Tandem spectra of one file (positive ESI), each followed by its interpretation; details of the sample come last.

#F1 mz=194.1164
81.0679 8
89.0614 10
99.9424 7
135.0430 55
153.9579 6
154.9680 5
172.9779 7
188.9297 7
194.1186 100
The ion is C11H16NO2+. This scan alone may not settle the call. RT 12.5 min.
Fragment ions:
  194.1186 precursor
  135.0430 C8H7O2+ loss of C3H9N

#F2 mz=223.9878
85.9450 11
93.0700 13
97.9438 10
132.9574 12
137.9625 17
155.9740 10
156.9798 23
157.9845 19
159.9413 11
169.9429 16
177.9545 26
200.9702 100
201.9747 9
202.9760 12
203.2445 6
Likely inorganic or metal-containing ion. RT 12.2 min.

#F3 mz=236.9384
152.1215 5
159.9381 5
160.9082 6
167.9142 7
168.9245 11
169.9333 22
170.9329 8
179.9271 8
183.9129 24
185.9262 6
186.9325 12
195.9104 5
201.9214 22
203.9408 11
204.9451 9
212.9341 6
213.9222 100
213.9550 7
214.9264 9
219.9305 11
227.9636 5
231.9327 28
Likely inorganic or metal-containing ion. RT 11.1 min.

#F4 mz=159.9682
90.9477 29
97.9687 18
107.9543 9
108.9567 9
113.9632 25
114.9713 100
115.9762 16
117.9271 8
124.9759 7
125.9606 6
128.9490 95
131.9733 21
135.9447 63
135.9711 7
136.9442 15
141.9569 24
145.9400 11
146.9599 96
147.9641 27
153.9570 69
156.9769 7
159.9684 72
Likely inorganic or metal-containing ion. RT 11.2 min.

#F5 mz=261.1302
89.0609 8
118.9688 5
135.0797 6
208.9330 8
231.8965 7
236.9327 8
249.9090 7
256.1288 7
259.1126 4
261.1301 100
Ion formula probably C10H22NaO6+. RT 12.4 min.

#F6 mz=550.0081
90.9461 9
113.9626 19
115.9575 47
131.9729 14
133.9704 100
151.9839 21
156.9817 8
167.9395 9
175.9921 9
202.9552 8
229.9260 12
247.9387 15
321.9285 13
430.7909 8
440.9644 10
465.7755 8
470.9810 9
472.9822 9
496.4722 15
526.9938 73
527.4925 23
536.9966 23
Likely inorganic or metal-containing ion. This scan alone may not settle the call. RT 11.1 min.

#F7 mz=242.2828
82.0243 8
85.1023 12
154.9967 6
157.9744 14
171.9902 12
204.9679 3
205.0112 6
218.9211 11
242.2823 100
Ion formula probably C16H36N+. This scan alone may not settle the call. RT 11.4 min.

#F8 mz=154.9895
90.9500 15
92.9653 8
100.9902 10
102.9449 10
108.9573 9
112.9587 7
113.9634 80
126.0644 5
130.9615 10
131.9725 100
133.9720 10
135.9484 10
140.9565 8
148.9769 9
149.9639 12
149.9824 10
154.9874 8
Likely inorganic or metal-containing ion. RT 11.1 min.

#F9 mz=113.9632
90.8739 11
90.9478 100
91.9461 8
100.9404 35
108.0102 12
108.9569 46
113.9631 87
Likely inorganic or metal-containing ion. RT 11.4 min.

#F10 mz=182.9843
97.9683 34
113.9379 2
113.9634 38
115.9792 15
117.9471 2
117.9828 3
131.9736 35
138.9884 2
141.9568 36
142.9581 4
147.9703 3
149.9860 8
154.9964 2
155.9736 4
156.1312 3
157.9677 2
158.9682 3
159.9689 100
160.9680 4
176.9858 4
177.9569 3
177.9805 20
Likely inorganic or metal-containing ion. RT 11.3 min.

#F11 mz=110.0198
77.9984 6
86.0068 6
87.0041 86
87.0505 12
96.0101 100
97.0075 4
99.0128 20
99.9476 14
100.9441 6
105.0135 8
Reads as magnesium adduct ion (MgC2H7O2Na+). This scan alone may not settle the call. RT 12.6 min.

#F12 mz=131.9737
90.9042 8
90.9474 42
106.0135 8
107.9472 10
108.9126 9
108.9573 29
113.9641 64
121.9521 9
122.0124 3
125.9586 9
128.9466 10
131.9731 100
Likely inorganic or metal-containing ion. RT 11.0 min.

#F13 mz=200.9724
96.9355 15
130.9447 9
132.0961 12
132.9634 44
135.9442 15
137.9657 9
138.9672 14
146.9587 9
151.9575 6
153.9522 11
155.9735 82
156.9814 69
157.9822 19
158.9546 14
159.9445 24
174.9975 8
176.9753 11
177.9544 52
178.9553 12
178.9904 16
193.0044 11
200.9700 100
Likely inorganic or metal-containing ion. RT 12.3 min.

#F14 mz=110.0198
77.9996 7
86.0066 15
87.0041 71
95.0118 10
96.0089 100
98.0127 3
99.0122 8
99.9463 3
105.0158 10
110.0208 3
Reads as magnesium adduct ion (MgC2H7O2Na+). This scan alone may not settle the call. RT 11.2 min.

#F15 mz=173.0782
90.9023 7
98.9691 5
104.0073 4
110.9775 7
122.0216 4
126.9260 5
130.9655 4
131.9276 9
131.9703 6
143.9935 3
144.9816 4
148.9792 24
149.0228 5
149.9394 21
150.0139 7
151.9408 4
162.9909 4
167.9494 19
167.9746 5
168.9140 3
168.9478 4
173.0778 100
Likely inorganic or metal-containing ion. This scan alone may not settle the call. RT 11.2 min.

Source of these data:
MS platform: maXis
Run type: blank
Study: AMG 500 09202016
Tags: Fecal, American Gut, Vegetarian, Carnivore
